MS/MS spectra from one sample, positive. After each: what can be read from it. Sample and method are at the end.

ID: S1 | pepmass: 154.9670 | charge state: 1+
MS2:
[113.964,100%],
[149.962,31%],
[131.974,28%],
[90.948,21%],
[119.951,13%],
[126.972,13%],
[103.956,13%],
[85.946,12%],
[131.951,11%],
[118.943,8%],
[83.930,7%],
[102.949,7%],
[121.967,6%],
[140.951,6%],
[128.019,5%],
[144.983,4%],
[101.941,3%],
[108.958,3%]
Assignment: Likely inorganic or metal-containing ion. Observed at 0.5 min.

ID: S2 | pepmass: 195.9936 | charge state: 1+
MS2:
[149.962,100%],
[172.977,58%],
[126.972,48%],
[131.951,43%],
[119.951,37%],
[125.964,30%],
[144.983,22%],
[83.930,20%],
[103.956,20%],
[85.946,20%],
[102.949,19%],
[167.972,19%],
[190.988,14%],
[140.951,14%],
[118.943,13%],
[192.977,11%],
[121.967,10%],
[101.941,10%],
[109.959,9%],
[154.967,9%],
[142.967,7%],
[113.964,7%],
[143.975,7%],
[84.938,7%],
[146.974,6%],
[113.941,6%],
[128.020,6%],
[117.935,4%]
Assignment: Likely inorganic or metal-containing ion. Observed at 0.5 min.

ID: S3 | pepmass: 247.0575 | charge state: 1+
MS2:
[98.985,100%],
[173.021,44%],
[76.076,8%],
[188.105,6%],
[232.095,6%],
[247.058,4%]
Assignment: Ranked ion formulas (unconfirmed): C6H16O8P+ (45% of fragment height). Top candidate: [M+H]+ of C6H15O8P. Under C6H16O8P+: fragments: 173.021 C3H10O6P+, 98.985 H4O4P+. Observed at 0.6 min.

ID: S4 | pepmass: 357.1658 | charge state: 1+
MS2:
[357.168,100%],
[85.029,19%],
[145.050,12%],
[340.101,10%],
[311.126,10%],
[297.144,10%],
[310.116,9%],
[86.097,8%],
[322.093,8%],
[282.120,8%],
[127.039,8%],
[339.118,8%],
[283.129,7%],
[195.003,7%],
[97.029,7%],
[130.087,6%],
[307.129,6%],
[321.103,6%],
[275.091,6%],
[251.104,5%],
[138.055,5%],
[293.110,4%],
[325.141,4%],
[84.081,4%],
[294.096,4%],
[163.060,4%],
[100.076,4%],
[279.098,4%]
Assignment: Tentative composition C16H25N2O7+. This ion alone may not settle the call. Observed at 0.7 min.
Annotated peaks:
- 84.081 = C5H10N+
- 85.029 = C4H5O2+
- 86.097 = C5H12N+
- 97.029 = C5H5O2+
- 100.076 = C5H10NO+
- 127.039 = C6H7O3+
- 130.087 = C6H12NO2+
- 138.055 = C7H8NO2+
- 145.050 = C6H9O4+
- 163.060 = C6H11O5+ (C10H14N2O2 lost)
- 279.098 = C13H15N2O5+ (C3H10O2 lost)
- 283.129 = C13H19N2O5+ (C3H6O2 lost)
- 297.144 = C14H21N2O5+ (C2H4O2 lost)
- 307.129 = C15H19N2O5+ (CH6O2 lost)
- 310.116 = C14H18N2O6+•
- 357.168 = C16H25N2O7+ precursor

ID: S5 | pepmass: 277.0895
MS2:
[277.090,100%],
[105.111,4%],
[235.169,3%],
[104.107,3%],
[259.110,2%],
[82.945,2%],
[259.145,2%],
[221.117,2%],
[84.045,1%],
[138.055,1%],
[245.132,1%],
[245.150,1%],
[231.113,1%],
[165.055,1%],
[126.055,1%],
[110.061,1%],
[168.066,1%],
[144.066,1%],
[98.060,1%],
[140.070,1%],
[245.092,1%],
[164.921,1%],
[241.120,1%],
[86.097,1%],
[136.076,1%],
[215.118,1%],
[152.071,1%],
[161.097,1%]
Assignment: Small ions: 168.066 C8H10NO3+, 152.071 C8H10NO2+, 144.066 C6H10NO3+, 140.070 C7H10NO2+, 138.055 C7H8NO2+, 126.055 C6H8NO2+, 110.061 C6H8NO+, 98.060 C5H8NO+, 86.097 C5H12N+, 84.045 C4H6NO+. Possible markers: 86.097 (leucine or isoleucine immonium), 84.045 (glutamate or glutamine fragment). Observed at 0.7 min.

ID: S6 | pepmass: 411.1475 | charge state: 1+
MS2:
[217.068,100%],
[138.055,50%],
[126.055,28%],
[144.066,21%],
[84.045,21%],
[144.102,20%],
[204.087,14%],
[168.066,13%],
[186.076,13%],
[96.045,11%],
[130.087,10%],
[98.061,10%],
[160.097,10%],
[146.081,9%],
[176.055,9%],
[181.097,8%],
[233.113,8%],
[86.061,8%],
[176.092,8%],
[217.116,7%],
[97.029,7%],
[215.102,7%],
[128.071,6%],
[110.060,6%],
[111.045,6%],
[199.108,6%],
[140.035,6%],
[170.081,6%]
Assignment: Tentative composition C14H28NaO12+. This ion alone may not settle the call. Some main peaks are unassigned, so the spectrum may be mixed. Observed at 0.8 min.

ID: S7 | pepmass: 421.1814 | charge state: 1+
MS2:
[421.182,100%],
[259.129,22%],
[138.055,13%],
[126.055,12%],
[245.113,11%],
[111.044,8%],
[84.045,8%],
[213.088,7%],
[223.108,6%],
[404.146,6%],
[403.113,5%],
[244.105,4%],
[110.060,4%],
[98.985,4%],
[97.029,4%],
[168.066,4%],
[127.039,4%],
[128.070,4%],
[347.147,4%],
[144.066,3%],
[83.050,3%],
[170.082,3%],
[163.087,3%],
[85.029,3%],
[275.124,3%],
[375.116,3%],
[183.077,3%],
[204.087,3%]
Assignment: Tentative composition C17H29N2O10+. Observed at 0.9 min.
Annotated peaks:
- 83.050 = C5H7O+
- 84.045 = C4H6NO+
- 85.029 = C4H5O2+
- 97.029 = C5H5O2+
- 110.060 = C6H8NO+
- 111.044 = C6H7O2+
- 126.055 = C6H8NO2+
- 127.039 = C6H7O3+
- 128.070 = C6H10NO2+
- 138.055 = C7H8NO2+
- 144.066 = C6H10NO3+
- 163.087 = C9H11N2O+
- 168.066 = C8H10NO3+
- 170.082 = C8H12NO3+
- 183.077 = C8H11N2O3+
- 204.087 = C8H14NO5+
- 213.088 = C9H13N2O4+
- 223.108 = C11H15N2O3+ (C6H14O7 lost)
- 244.105 = C10H16N2O5+•
- 245.113 = C10H17N2O5+ (C7H12O5 lost)
- 259.129 = C11H19N2O5+ (C6H10O5 lost)
- 275.124 = C11H19N2O6+ (C6H10O4 lost)
- 347.147 = C14H23N2O8+ (C3H6O2 lost)
- 375.116 = C15H21NO10+•
- 421.182 = C17H29N2O10+ precursor
Possible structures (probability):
- COC1C2N=C(C)OC2OC(CO)C1OC1OC(CO)C(O)C(O)C1NC(C)=O as [M+H]+: 0.37
- COC1C(O)C(CO)OC(OC2C(CO)OC3OC(C)=NC3C2O)C1NC(C)=O as [M+H]+: 0.16
- CC(=O)NC1C(OCC2CO2)OC(COC(C)=O)C(OC(C)=O)C1OC(C)=O as [M+NH4]+: 0.04
- other: 0.43

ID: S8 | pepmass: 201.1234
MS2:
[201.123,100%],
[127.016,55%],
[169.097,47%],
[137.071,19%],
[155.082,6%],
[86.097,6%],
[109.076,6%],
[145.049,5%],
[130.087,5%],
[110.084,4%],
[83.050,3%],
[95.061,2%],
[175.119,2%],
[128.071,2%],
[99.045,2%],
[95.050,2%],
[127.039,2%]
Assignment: Ion C9H17N2O3+, likely [M+H]+ of C9H16N2O3; structure open. Observed at 1.1 min.
Annotated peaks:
- 83.050 = C5H7O+ (C4H10N2O2 lost)
- 86.097 = C5H12N+ (C4H5NO3 lost)
- 109.076 = C6H9N2+ (C3H8O3 lost)
- 130.087 = C6H12NO2+ (C3H5NO lost)
- 137.071 = C7H9N2O+ (C2H8O2 lost)
- 155.082 = C7H11N2O2+ (C2H6O lost)
- 169.097 = C8H13N2O2+ (CH4O lost)
- 201.123 = C9H17N2O3+ precursor

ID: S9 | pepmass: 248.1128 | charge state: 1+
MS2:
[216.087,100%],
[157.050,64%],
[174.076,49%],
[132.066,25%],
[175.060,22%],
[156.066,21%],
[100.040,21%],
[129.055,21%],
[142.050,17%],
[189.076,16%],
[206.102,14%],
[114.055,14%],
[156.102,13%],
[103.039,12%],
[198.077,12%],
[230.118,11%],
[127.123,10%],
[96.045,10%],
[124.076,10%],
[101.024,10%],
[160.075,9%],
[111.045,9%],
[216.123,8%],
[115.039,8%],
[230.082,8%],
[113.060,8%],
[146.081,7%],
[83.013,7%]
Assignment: Ion C10H18NO6+, likely [M+H]+ of C10H17NO6; structure open. Observed at 1.8 min.
Annotated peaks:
- 83.013 = C4H3O2+ (C6H15NO4 lost)
- 96.045 = C5H6NO+ (C5H12O5 lost)
- 100.040 = C4H6NO2+ (C6H12O4 lost)
- 101.024 = C4H5O3+ (C6H13NO3 lost)
- 103.039 = C4H7O3+ (C6H11NO3 lost)
- 111.045 = C6H7O2+ (C4H11NO4 lost)
- 113.060 = C6H9O2+ (C4H9NO4 lost)
- 114.055 = C5H8NO2+ (C5H10O4 lost)
- 115.039 = C5H7O3+ (C5H11NO3 lost)
- 124.076 = C7H10NO+ (C3H8O5 lost)
- 129.055 = C6H9O3+ (C4H9NO3 lost)
- 132.066 = C5H10NO3+ (C5H8O3 lost)
- 142.050 = C6H8NO3+ (C4H10O3 lost)
- 146.081 = C6H12NO3+ (C4H6O3 lost)
- 156.066 = C7H10NO3+ (C3H8O3 lost)
- 156.102 = C8H14NO2+ (C2H4O4 lost)
- 157.050 = C7H9O4+ (C3H9NO2 lost)
- 174.076 = C7H12NO4+ (C3H6O2 lost)
- 175.060 = C7H11O5+ (C3H7NO lost)
- 189.076 = C8H13O5+ (C2H5NO lost)
- 198.077 = C9H12NO4+ (CH6O2 lost)
- 206.102 = C8H16NO5+ (C2H2O lost)
- 216.087 = C9H14NO5+ (CH4O lost)

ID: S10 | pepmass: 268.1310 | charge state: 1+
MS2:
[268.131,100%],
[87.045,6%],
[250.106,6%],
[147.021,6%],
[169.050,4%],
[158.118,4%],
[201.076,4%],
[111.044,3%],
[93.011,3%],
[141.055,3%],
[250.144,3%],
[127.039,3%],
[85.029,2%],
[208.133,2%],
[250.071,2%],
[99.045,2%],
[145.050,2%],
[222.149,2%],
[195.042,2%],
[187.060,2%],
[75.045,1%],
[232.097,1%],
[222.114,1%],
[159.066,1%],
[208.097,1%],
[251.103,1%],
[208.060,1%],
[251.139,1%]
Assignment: Small ions: 159.066 C7H11O4+, 158.118 C8H16NO2+, 145.050 C6H9O4+, 141.055 C7H9O3+, 127.039 C6H7O3+, 111.044 C6H7O2+, 99.045 C5H7O2+, 87.045 C4H7O2+, 85.029 C4H5O2+. Observed at 1.9 min.

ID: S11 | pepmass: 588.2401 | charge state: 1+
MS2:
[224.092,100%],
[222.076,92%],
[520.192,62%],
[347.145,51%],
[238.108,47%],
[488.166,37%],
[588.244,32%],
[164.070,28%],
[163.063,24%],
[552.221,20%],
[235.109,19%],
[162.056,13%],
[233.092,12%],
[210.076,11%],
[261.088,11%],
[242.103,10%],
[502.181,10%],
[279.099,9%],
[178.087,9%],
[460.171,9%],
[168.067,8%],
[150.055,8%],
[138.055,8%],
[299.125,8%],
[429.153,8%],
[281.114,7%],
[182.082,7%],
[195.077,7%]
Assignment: Losses from the precursor: 2 H2O to 552.221. Small ions: 138.055 C7H8NO2+. Observed at 2.2 min.

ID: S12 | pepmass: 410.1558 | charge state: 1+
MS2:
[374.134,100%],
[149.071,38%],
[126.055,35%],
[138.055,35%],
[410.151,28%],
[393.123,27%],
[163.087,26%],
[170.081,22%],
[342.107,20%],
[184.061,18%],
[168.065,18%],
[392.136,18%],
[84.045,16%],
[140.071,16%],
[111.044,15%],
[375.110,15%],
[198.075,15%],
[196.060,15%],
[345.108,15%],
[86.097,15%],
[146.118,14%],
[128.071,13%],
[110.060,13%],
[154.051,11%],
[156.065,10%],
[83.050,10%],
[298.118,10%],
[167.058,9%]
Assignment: Tentative composition C18H24N3O8+. Observed at 2.3 min.
Annotated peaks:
- 83.050 = C5H7O+
- 84.045 = C4H6NO+
- 86.097 = C5H12N+
- 110.060 = C6H8NO+
- 111.044 = C6H7O2+
- 126.055 = C6H8NO2+
- 128.071 = C6H10NO2+
- 138.055 = C7H8NO2+
- 140.071 = C7H10NO2+
- 146.118 = C7H16NO2+
- 149.071 = C8H9N2O+
- 154.051 = C7H8NO3+
- 156.065 = C7H10NO3+
- 163.087 = C9H11N2O+
- 168.065 = C8H10NO3+
- 170.081 = C8H12NO3+
- 184.061 = C8H10NO4+
- 196.060 = C9H10NO4+
- 298.118 = C16H16N3O3+ (C2H8O5 lost)
- 342.107 = C14H18N2O8+•
- 345.108 = C17H17N2O6+ (CH7NO2 lost)

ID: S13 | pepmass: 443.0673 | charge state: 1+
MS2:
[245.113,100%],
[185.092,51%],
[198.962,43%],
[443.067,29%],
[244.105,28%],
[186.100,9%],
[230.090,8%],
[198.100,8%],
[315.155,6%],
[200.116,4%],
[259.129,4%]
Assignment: Ranked ion formulas (unconfirmed): C18H20ClN2O7S+ (80% of fragment height). Observed at 3.2 min.

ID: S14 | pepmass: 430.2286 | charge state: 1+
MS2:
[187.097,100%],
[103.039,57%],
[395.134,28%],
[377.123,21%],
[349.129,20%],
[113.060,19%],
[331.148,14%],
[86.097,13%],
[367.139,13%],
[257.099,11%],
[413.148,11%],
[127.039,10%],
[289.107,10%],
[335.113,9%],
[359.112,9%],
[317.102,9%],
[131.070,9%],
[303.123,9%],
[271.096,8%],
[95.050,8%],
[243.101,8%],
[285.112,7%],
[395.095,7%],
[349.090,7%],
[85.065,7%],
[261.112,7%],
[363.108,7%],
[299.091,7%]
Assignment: Ranked ion formulas (unconfirmed): C17H36NO11+ (47% of fragment height). Small ions: 131.070 C6H11O3+, 127.039 C6H7O3+, 113.060 C6H9O2+, 103.039 C4H7O3+, 95.050 C6H7O+, 86.097 C5H12N+, 85.065 C5H9O+. Observed at 3.6 min.

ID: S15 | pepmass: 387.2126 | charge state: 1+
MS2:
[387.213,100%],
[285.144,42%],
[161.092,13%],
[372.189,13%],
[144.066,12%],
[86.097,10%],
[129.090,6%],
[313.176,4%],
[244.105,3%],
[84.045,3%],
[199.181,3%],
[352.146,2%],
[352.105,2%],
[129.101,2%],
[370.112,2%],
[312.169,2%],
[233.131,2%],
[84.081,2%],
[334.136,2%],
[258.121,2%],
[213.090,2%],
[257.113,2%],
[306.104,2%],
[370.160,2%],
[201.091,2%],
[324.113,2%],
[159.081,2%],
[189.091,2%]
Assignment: Ranked ion formulas (unconfirmed): C18H31N2O7+ (68% of fragment height). Small ions: 161.092 C6H13N2O3+, 144.066 C6H10NO3+, 86.097 C5H12N+, 84.045 C4H6NO+. Possible markers: 86.097 (leucine or isoleucine immonium). Observed at 3.7 min.

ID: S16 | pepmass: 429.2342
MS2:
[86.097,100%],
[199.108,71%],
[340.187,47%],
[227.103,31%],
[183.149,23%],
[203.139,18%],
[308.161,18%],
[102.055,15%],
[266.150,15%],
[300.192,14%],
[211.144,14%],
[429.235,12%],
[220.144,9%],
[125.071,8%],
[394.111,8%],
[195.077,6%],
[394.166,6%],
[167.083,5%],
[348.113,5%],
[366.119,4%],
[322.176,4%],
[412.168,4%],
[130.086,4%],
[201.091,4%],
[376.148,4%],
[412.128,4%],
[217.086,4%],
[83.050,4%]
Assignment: Tentative composition C19H33N4O7+. Observed at 4.0 min.
Annotated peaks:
- 86.097 = C5H12N+
- 102.055 = C4H8NO2+
- 125.071 = C6H9N2O+
- 130.086 = C6H12NO2+
- 167.083 = C8H11N2O2+
- 183.149 = C10H19N2O+
- 195.077 = C9H11N2O3+
- 199.108 = C9H15N2O3+
- 201.091 = C13H13O2+
- 203.139 = C9H19N2O3+
- 211.144 = C11H19N2O2+
- 217.086 = C13H13O3+
- 220.144 = C12H18N3O+
- 227.103 = C10H15N2O4+
- 266.150 = C13H20N3O3+ (C6H13NO4 lost)
- 300.192 = C14H26N3O4+ (C5H7NO3 lost)
- 308.161 = C15H22N3O4+ (C4H11NO3 lost)
- 322.176 = C16H24N3O4+ (C3H9NO3 lost)
- 340.187 = C16H26N3O5+ (C3H7NO2 lost)
- 429.235 = C19H33N4O7+ precursor

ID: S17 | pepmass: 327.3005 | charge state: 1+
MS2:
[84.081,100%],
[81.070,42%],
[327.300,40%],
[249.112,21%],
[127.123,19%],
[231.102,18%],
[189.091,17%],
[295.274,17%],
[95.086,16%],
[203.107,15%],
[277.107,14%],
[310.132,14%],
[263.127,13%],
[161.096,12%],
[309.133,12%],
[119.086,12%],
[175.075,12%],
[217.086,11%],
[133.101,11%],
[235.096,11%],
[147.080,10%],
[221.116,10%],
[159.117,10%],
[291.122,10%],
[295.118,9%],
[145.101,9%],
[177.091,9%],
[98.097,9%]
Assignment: Ion C19H39N2O2+, likely [M+H]+ of C19H38N2O2; structure open. Observed at 5.3 min.
Annotated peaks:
- 81.070 = C6H9+
- 84.081 = C5H10N+
- 95.086 = C7H11+
- 98.097 = C6H12N+
- 119.086 = C9H11+
- 127.123 = C7H15N2+
- 133.101 = C10H13+ (C9H26N2O2 lost)
- 145.101 = C11H13+ (C8H26N2O2 lost)
- 147.080 = C10H11O+ (C9H28N2O lost)
- 159.117 = C12H15+ (C7H24N2O2 lost)
- 161.096 = C11H13O+ (C8H26N2O lost)
- 295.274 = C18H35N2O+ (CH4O lost)
- 327.300 = C19H39N2O2+ precursor

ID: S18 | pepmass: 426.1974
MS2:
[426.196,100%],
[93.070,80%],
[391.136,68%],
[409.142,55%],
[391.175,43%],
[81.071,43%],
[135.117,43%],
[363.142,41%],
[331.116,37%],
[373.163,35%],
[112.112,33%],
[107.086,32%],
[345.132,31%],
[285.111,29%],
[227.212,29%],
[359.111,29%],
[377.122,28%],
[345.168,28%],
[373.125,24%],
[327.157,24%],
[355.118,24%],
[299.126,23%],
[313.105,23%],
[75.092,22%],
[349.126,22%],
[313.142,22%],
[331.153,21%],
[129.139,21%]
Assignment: Small ions: 135.117 C10H15+, 129.139 C7H17N2+, 112.112 C7H14N+, 107.086 C8H11+, 93.070 C7H9+, 81.071 C6H9+, 75.092 C3H11N2+. Observed at 5.5 min.

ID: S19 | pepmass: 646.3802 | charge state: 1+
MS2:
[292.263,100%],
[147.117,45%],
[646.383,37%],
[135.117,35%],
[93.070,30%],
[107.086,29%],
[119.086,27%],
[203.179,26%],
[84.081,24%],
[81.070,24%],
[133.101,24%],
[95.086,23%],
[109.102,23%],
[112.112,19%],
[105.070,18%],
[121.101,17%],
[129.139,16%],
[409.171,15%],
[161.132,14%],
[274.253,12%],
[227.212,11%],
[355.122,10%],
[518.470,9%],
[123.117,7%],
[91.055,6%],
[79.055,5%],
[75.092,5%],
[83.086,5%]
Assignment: Ranked ion formulas (unconfirmed): C32H56NO12+ (93% of fragment height); C33H52N5O8+ (96% of fragment height). Under C32H56NO12+: main product ions: 409.171 C17H29O11+, 292.263 C19H34NO+, 274.253 C19H32N+, 203.179 C15H23+, 161.132 C12H17+, 147.117 C11H15+, 135.117 C10H15+, 133.101 C10H13+, 123.117 C9H15+, 121.101 C9H13+, 119.086 C9H11+, 109.102 C8H13+, 107.086 C8H11+, 105.070 C8H9+, 95.086 C7H11+, 93.070 C7H9+, 91.055 C7H7+, 83.086 C6H11+, 81.070 C6H9+, 79.055 C6H7+. Observed at 5.9 min.

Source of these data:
Source given for the study: environmental samples
Acquired on: Q Exactive
Preparation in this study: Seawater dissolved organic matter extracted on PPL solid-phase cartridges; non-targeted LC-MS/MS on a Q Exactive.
Extract: PPL solid-phase extraction
Setting: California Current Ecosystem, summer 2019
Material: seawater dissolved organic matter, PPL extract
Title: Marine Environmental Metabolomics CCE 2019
